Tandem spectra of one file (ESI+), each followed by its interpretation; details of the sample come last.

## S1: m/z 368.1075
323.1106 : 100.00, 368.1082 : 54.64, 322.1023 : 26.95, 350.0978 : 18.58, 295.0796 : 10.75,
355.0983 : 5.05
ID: Formula candidates: C16H22N3O3S2+, score 0.54; C18H19NNaO6+, score 0.39. If right, neutral C16H21N3O3S2, [M+H]+. If C16H22N3O3S2+: fragment formulas: 350.0978 C16H20N3O2S2+, 322.1023 C15H20N3OS2+, 295.0796 C15H19O2S2+. Neutral losses: H2O to 350.0978, CH2O2 to 322.1023. Retention 5.6 min.

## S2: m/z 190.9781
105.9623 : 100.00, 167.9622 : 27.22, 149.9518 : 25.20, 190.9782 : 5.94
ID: Likely inorganic or metal-containing ion. Retention 5.6 min.

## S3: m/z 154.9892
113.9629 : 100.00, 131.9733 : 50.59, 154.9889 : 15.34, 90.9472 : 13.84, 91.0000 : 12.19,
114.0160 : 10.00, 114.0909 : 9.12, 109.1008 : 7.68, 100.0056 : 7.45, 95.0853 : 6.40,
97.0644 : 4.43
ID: Likely iron adduct ion: FeC4H7N2O+. Retention 5.6 min.

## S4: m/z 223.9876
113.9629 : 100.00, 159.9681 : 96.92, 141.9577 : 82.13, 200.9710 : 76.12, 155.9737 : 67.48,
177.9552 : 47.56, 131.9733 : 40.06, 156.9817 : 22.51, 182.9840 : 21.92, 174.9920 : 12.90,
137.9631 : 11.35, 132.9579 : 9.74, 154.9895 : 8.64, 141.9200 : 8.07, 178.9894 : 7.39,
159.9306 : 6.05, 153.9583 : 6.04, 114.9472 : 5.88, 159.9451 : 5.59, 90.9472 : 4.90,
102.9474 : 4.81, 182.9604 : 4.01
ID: Likely inorganic or metal-containing ion. Retention 5.6 min.

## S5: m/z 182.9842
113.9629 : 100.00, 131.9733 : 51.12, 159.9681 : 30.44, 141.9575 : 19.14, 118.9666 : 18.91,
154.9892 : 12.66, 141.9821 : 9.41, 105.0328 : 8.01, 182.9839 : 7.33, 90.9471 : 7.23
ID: Likely inorganic or metal-containing ion. This scan alone may not settle the call. Retention 5.7 min.

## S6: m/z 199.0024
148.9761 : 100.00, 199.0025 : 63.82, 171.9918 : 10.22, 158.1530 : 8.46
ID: Likely inorganic or metal-containing ion. Retention 5.7 min.

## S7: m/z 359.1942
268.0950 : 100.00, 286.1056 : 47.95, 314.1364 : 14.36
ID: Best ion formula, uncertain: C20H27N2O4+. Some main peaks are unassigned, so the spectrum may be mixed. Retention 5.7 min.

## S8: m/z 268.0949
268.0951 : 100.00 C16H14NO3+ (precursor), 212.1055 : 13.44 C14H14NO+ (C2O2 lost), 90.9761 : 4.88, 184.1107 : 3.74 C13H14N+ (C3O3 lost), 158.9623 : 1.69,
172.9758 : 1.01, 240.0992 : 1.00, 195.1200 : 0.61
ID: Best ion formula, uncertain: C16H14NO3+. Likely class: Coumarins and derivatives. Retention 5.7 min.
Possible structures for C16H15NO4 [M+H-H2O]+ (probability): Coumarin 343, O=C(O)c1cc2cc3c4c(c2oc1=O)CCCN4CCC3, p=0.30; something else, p=0.70

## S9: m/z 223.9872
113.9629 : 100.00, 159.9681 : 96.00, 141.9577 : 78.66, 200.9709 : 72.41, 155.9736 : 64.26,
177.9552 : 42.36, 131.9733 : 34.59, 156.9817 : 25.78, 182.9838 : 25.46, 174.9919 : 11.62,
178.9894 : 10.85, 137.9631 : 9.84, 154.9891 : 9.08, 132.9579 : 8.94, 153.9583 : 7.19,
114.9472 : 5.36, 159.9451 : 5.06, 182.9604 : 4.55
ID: Likely inorganic or metal-containing ion. Retention 5.7 min.

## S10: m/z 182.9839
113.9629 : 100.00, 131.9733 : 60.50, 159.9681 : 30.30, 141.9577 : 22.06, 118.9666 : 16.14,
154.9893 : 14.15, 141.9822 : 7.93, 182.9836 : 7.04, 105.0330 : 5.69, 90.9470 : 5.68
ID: Likely inorganic or metal-containing ion. This scan alone may not settle the call. Retention 5.8 min.

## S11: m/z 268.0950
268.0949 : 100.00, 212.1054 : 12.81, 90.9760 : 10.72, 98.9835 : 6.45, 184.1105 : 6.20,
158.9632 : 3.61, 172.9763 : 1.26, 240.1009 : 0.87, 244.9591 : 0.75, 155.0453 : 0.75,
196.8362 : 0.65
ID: Best ion formula, uncertain: C16H14NO3+. Retention 5.8 min.

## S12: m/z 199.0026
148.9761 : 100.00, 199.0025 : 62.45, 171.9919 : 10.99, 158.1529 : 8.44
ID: Likely inorganic or metal-containing ion. Retention 5.8 min.

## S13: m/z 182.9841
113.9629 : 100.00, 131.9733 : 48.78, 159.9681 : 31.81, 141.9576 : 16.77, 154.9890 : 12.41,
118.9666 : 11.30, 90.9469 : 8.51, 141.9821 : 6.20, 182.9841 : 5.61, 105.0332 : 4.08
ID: Likely inorganic or metal-containing ion. Retention 5.8 min.

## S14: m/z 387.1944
387.1966 : 100.00 C17H32NaO8+ (precursor), 327.1756 : 48.68 C15H28NaO6+ (C2H4O2 lost), 357.1860 : 21.09 C16H30NaO7+ (CH2O lost), 268.0948 : 14.32, 286.1056 : 5.45,
185.1524 : 4.61 C11H21O2+, 83.0852 : 3.74 C6H11+, 314.1382 : 2.95, 297.1655 : 2.51 C14H26NaO5+ (C3H6O3 lost), 215.0505 : 2.48 C7H12NaO6+ (C10H20O2 lost)
ID: Best ion formula, uncertain: C17H32NaO8+. This scan alone may not settle the call. Retention 5.9 min.

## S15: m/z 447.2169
447.2167 : 100.00 C19H36NaO10+ (precursor), 327.1755 : 36.55 C15H28NaO6+ (C4H8O4 lost), 417.2068 : 28.69 C18H34NaO9+ (CH2O lost), 387.1969 : 18.20 C17H32NaO8+ (C2H4O2 lost), 357.1849 : 7.05 C16H30NaO7+ (C3H6O3 lost),
245.0614 : 5.92 C8H14NaO7+, 185.1521 : 5.81 C11H21O2+, 215.0511 : 3.85 C7H12NaO6+, 83.0848 : 3.84 C6H11+, 103.0379 : 2.57 C4H7O3+,
155.1423 : 2.48 C10H19O+, 323.2021 : 2.20, 149.0222 : 1.83 C8H5O3+
ID: Best ion formula, uncertain: C19H36NaO10+. This ion alone may not settle the call. Retention 5.9 min.

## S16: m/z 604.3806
177.1261 : 100.00 C12H17O+, 263.1624 : 65.72 C16H23O3+, 207.1003 : 54.98 C12H15O3+, 87.0435 : 36.13 C4H7O2+, 121.0638 : 17.46 C8H9O+,
163.0739 : 10.02 C10H11O2+, 219.1370 : 7.75 C14H19O2+
ID: Likely Cc1cc(CCC(=O)OCCOCCOCCOC(=O)CCc2cc(C)c(O)c(C(C)(C)C)c2)cc(C(C)(C)C)c1O (C34H50O8, [M+NH4]+). Retention 5.9 min.
Possible structures for C34H50O8 [M+NH4]+ (probability): Cc1cc(CCC(=O)OCCOCCOCCOC(=O)CCc2cc(C)c(O)c(C(C)(C)C)c2)cc(C(C)(C)C)c1O, p=0.85; something else, p=0.15

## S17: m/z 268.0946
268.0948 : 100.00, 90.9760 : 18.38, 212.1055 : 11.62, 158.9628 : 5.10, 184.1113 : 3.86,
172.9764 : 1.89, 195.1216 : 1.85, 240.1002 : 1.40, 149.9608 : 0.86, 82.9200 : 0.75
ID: Best ion formula, uncertain: C16H14NO3+. Retention 5.9 min.

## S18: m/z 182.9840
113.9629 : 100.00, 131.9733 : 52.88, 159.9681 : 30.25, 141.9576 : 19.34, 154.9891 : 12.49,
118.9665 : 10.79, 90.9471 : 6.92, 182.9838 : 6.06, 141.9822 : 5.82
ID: Likely inorganic or metal-containing ion. Retention 5.9 min.

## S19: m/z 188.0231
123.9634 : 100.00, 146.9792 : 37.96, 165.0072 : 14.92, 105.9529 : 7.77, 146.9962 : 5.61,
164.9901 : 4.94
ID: Likely iron adduct ion: FeC5H12N2O2+. Retention 6.0 min.

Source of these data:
Instrument: Q Exactive
Preparation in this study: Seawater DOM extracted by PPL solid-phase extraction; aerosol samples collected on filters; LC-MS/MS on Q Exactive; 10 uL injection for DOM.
This injection: run type: pooled QC
Project: Non-targted MS/MS of Seaspray Aerosols amd DOM from BEAST 2018 experiment
Tags: DOM, Seaspray, Aerosol
MassIVE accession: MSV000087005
